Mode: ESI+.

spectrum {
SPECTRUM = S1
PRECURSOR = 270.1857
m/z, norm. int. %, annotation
270.1843, 100, C18H24NO+ precursor
266.9421, 4, 
263.2502, 4, 
250.0328, 4, 
243.0561, 3, 
229.2212, 4, 
215.1648, 11, 
214.1604, 56, C15H20N+
212.1431, 22, C15H18N+
185.0302, 3, 
178.0933, 5, 
172.1151, 7, 
160.0402, 4, 
154.0716, 3, 
}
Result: Ion C18H24NO+, likely [M+H]+ of C18H23NO; structure open. (p = 0.90). Retention 7.9 min.
Structure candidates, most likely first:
7% Allylprodine, C=CCC1CN(C)CCC1(OC(=O)CC)c1ccccc1 as [M+H-H2O]+
3% C=C(C=C(N=C(C)C)C(=O)CC)c1cccc(CC)c1 as [M+H]+
90% something else

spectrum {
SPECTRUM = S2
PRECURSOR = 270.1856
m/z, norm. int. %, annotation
270.1860, 100, C18H24NO+ precursor
248.7874, 4, 
242.1542, 4, C16H20NO+
216.1684, 6, 
215.1653, 14, 
214.1592, 90, C15H20N+
203.9294, 6, 
186.1289, 8, C13H16N+
185.1160, 5, 
184.1075, 9, 
173.1238, 5, 
171.1040, 4, 
163.1476, 5, C12H19+
144.0841, 5, 
}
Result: Ion C18H24NO+, likely [M+H]+ of C18H23NO; structure open. A better scan would help confirm this. (p = 0.84). Retention 8.0 min.

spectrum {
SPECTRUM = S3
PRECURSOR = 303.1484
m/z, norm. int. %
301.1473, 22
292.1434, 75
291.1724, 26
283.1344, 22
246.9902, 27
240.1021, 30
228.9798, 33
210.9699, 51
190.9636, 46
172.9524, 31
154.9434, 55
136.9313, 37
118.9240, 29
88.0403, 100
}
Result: No annotation. Retention 8.0 min.

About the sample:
Sample origin: Mus musculus
MS platform: Bruker impact HD (Q-TOF)
Material: maternal small intestine
Time: embryonic day 17.5
Data set: Maternal and fetal metabolites during MIA (mouse) Streptomycin/control E17.5
